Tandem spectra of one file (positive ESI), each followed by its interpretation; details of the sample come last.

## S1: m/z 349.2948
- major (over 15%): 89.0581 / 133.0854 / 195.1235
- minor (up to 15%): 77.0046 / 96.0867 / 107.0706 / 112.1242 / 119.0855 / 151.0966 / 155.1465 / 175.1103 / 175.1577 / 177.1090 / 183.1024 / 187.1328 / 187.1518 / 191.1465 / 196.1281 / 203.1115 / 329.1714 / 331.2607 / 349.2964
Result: Likely formula C19H40O5 ([M+H]+, ion C19H41O5+). This scan alone may not settle the call. Retention 392 s.
Assigned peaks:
- m/z 107.0706 C4H11O3+
- m/z 119.0855 C9H11+
- m/z 151.0966 C6H15O4+ loss of C13H26O
- m/z 187.1328 C10H19O3+ loss of C9H22O2
- m/z 195.1235 C8H19O5+ loss of C11H22
- m/z 349.2964 precursor
Chance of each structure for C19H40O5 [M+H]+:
- 0.30 2-[2-[2-(2-undecoxyethoxy)ethoxy]ethoxy]ethanol, CCCCCCCCCCCOCCOCCOCCOCCO
- 0.06 2-[2-[2-[2-(3-methyldecoxy)ethoxy]ethoxy]ethoxy]ethanol, CCCCCCCC(C)CCOCCOCCOCCOCCO
- 0.04 2-[2-[2-[2-(2-methyldecoxy)ethoxy]ethoxy]ethoxy]ethanol, CCCCCCCCC(C)COCCOCCOCCOCCO
- 0.03 2-[2-[2-(2-undecan-5-yloxyethoxy)ethoxy]ethoxy]ethanol, CCCCCCC(CCCC)OCCOCCOCCOCCO
- 0.03 2-[2-[2-[2-(4-methyldecoxy)ethoxy]ethoxy]ethoxy]ethanol, CCCCCCC(C)CCCOCCOCCOCCOCCO
- 0.54 not listed

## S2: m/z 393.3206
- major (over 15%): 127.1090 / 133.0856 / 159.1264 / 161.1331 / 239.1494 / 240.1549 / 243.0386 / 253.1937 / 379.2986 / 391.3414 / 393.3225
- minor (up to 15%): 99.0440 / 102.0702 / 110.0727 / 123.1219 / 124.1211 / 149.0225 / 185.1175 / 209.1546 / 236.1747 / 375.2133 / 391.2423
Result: Ion formula C21H45O6+; adduct and structure open. This scan alone may not settle the call. Retention 393 s.

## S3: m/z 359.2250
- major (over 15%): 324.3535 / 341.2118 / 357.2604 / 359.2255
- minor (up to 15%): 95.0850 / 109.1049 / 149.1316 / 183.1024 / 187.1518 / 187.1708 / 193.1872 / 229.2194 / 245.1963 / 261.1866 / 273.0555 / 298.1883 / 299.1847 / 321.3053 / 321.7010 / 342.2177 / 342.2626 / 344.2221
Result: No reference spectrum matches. No formula scored well. Small ions: 95.0850 C7H11+. Retention 393 s.

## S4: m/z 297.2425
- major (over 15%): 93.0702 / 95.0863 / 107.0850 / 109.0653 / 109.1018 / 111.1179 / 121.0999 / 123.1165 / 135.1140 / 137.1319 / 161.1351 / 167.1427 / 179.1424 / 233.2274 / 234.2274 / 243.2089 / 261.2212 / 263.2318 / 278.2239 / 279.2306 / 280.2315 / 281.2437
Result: Ion formula C18H33O3+; adduct and structure open. Retention 409 s.

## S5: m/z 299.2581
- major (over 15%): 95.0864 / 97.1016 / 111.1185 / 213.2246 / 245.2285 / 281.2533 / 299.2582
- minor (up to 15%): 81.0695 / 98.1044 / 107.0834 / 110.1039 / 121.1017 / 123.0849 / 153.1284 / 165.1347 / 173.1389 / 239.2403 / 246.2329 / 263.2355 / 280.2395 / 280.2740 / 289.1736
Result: Ion formula C18H35O3+; adduct and structure open. Retention 413 s.

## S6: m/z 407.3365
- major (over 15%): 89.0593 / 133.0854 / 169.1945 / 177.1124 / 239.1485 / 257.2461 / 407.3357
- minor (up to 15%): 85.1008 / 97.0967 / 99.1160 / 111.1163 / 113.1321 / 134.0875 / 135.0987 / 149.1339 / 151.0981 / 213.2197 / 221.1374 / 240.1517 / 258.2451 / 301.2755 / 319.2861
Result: Tentatively Laureth-5, CCCCCCCCCCCCOCCOCCOCCOCCOCCO or a related isomer (C22H46O6, [M+H]+). Likely class: Organooxygen compounds. Retention 417 s.
Assigned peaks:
- m/z 85.1008 C6H13+
- m/z 99.1160 C7H15+
- m/z 111.1163 C8H15+
- m/z 113.1321 C8H17+
- m/z 169.1945 C12H25+
- m/z 239.1485 C10H23O6+ loss of C12H24
- m/z 257.2461 C16H33O2+ loss of C6H14O4
- m/z 301.2755 C18H37O3+ loss of C4H10O3
- m/z 319.2861 C18H39O4+ loss of C4H8O2
- m/z 407.3357 precursor
Chance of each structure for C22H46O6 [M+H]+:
- 0.64 Laureth-5, CCCCCCCCCCCCOCCOCCOCCOCCOCCO
- 0.04 CCCCCCCCCC(C)COCCOCCOCCOCCOCCO
- 0.03 CCCCCCCC(C)CCCOCCOCCOCCOCCOCCO
- 0.03 CCCCCCCCC(C)CCOCCOCCOCCOCCOCCO
- 0.03 CCCCCCC(C)CCCCOCCOCCOCCOCCOCCO
- 0.23 not listed

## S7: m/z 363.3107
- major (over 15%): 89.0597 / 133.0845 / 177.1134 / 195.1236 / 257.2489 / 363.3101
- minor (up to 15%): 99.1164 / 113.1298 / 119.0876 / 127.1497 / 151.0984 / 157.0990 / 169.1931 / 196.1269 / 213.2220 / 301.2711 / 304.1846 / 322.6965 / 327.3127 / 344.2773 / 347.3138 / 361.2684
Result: Tentatively 3,6,9,12-Tetraoxatetracosan-1-ol, CCCCCCCCCCCCOCCOCCOCCOCCO or a related isomer (C20H42O5, [M+H]+). This scan alone may not settle the call. Retention 419 s.
Assigned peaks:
- m/z 99.1164 C7H15+
- m/z 195.1236 C8H19O5+ loss of C12H24
- m/z 213.2220 C14H29O+ loss of C6H14O4
- m/z 257.2489 C16H33O2+ loss of C4H10O3
- m/z 363.3101 precursor
Chance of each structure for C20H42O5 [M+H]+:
- 0.35 3,6,9,12-Tetraoxatetracosan-1-ol, CCCCCCCCCCCCOCCOCCOCCOCCO
- 0.03 2-[2-[2-[2-(4-methylundecoxy)ethoxy]ethoxy]ethoxy]ethanol, CCCCCCCC(C)CCCOCCOCCOCCOCCO
- 0.03 2-[2-[2-[2-(8-methylundecoxy)ethoxy]ethoxy]ethoxy]ethanol, CCCC(C)CCCCCCCOCCOCCOCCOCCO
- 0.59 not listed

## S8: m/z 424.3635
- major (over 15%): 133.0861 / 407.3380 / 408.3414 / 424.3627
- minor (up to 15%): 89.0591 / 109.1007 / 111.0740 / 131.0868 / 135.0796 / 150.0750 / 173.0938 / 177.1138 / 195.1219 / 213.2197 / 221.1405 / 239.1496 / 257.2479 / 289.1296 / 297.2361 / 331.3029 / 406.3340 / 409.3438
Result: [M+NH4]+ of C22H46O6; probably Laureth-5, CCCCCCCCCCCCOCCOCCOCCOCCOCCO or a near isomer. Retention 420 s.
Assigned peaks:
- m/z 109.1007 C8H13+
- m/z 135.0796 C9H11O+
- m/z 150.0750 C5H12NO4+
- m/z 195.1219 C8H19O5+
- m/z 239.1496 C10H23O6+ loss of C12H27N
- m/z 407.3380 C22H47O6+ loss of NH3
- m/z 424.3627 precursor
Chance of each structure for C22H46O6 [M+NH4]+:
- 0.85 Laureth-5, CCCCCCCCCCCCOCCOCCOCCOCCOCCO
- 0.15 not listed

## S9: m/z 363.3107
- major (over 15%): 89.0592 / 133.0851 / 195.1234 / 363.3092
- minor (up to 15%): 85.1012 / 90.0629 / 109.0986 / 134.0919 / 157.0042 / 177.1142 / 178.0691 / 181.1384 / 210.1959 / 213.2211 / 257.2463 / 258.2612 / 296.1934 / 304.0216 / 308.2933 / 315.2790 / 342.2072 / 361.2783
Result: Tentatively 3,6,9,12-Tetraoxatetracosan-1-ol, CCCCCCCCCCCCOCCOCCOCCOCCO or a related isomer (C20H42O5, [M+H]+). Retention 420 s.

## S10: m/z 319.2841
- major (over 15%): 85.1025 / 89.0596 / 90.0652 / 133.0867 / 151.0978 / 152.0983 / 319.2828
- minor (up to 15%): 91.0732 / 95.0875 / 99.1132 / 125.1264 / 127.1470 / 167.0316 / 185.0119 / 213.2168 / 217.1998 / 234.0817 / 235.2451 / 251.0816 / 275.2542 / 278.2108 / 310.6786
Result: Ion formula C18H39O4+; adduct and structure open. Retention 421 s.

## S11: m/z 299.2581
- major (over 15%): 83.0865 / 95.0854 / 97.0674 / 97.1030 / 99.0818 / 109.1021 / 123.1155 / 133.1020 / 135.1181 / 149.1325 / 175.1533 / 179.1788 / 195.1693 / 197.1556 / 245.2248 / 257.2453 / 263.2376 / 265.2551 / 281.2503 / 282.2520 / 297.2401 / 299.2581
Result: Ion formula C18H35O3+; adduct and structure open. This scan alone may not settle the call. Retention 421 s.

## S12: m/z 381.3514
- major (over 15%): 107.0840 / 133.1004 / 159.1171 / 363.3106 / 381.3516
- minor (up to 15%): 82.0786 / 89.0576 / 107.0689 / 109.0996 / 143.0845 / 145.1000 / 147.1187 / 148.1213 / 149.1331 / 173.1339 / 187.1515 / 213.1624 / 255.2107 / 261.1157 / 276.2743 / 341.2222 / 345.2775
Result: Best ion formula, uncertain: C28H45+. This scan alone may not settle the call. Retention 423 s.

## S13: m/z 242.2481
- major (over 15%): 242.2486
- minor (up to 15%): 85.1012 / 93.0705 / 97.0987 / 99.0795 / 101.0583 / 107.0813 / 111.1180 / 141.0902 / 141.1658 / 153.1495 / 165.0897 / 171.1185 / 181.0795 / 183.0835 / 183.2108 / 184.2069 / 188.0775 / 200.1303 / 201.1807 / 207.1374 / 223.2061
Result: Best ion formula, uncertain: C15H32NO+. Retention 424 s.

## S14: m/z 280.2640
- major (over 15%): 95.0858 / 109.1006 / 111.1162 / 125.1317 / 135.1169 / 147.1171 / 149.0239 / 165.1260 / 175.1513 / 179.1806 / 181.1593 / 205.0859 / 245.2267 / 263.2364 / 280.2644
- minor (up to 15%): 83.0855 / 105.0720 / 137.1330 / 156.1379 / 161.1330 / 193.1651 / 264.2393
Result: Probably FA 18:2 amide, C18H33NO, as [M+H]+. Retention 424 s.
Assigned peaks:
- m/z 83.0855 C6H11+ loss of C12H23NO
- m/z 95.0858 C7H11+ loss of C11H23NO
- m/z 109.1006 C8H13+ loss of C10H21NO
- m/z 111.1162 C8H15+ loss of C10H19NO
- m/z 125.1317 C9H17+ loss of C9H17NO
- m/z 135.1169 C10H15+ loss of C8H19NO
- m/z 137.1330 C10H17+ loss of C8H17NO
- m/z 147.1171 C11H15+ loss of C7H19NO
- m/z 156.1379 C9H18NO+ loss of C9H16
- m/z 179.1806 C13H23+ loss of C5H11NO
- m/z 181.1593 C12H21O+ loss of C6H13N
- m/z 245.2267 C18H29+ loss of H2O + NH3
- m/z 263.2364 C18H31O+ loss of NH3
- m/z 280.2644 precursor

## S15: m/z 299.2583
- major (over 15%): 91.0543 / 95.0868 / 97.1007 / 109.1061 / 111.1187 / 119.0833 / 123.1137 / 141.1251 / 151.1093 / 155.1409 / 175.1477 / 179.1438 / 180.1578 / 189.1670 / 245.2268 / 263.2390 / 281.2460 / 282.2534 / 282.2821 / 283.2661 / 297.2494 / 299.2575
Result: Ion formula C18H35O3+; adduct and structure open. Much of the strong signal is not assigned to this ion. Retention 425 s.

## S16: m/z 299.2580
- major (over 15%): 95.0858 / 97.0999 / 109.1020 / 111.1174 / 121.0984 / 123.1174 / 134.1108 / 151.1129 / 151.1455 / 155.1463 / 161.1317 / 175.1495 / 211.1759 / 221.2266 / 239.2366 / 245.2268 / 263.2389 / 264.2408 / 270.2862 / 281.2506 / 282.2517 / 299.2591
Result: Ion formula C18H35O3+; adduct and structure open. This scan alone may not settle the call. Retention 426 s.

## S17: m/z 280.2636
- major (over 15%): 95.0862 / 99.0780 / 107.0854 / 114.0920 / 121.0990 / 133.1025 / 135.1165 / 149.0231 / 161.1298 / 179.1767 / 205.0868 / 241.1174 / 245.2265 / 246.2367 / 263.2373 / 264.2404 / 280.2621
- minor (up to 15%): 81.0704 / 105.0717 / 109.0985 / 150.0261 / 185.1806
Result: Best ion formula, uncertain: C18H34NO+. Much of the strong signal is not assigned to this ion. Retention 428 s.

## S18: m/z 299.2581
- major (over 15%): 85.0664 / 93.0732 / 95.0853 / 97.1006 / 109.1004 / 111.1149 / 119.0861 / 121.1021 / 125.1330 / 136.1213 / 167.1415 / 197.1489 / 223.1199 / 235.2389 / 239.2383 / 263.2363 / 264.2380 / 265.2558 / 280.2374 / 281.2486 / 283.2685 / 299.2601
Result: Ion formula C18H35O3+; adduct and structure open. Retention 428 s.

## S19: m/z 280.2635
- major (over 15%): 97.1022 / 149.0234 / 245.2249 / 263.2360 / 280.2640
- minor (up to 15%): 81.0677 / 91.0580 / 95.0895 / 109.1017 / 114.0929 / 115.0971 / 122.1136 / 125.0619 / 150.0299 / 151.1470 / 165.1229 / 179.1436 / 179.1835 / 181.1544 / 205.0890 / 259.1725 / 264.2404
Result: Best ion formula, uncertain: C18H34NO+. Much of the strong signal is not assigned to this ion. Retention 429 s.

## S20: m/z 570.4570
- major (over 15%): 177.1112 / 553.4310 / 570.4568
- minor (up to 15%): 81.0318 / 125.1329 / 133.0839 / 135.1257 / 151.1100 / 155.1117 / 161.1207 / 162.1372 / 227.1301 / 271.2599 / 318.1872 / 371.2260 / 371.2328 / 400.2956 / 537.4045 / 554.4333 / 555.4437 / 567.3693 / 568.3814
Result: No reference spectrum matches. No formula scored well. Precursor loses NH3 to 553.4310. Small ions: 125.1329 C9H17+. Retention 435 s.

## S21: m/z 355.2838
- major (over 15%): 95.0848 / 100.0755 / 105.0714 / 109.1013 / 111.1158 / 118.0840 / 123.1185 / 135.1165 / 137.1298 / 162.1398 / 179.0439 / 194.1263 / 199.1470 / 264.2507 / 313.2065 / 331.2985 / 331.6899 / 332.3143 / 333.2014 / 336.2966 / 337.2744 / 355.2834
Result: Best ion formula, uncertain: C21H39O4+. Much of the strong signal is not assigned to this ion. Retention 435 s.

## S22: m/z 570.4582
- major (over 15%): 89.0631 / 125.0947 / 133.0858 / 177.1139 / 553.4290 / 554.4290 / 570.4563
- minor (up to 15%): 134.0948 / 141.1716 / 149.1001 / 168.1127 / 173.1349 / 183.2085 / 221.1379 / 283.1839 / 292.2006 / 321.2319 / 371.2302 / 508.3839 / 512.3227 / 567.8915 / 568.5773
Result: Best ion formula, uncertain: C29H64NO9+. Retention 436 s.
Assigned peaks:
- m/z 133.0858 C6H13O3+
- m/z 177.1139 C11H15NO+•
- m/z 221.1379 C10H21O5+
- m/z 508.3839 C26H54NO8+ loss of C3H10O
- m/z 553.4290 C29H61O9+ loss of NH3
- m/z 554.4290 C28H60NO9+ loss of CH4
- m/z 570.4563 precursor

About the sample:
Listed for the study as a whole: Homo sapiens, environmental samples
MS platform: maXis
Preparation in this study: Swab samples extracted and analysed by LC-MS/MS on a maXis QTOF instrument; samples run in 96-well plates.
Run details: material: house wall surface
Study: Amazon skin and environmental samples
Keywords: Amazon, skin, environment
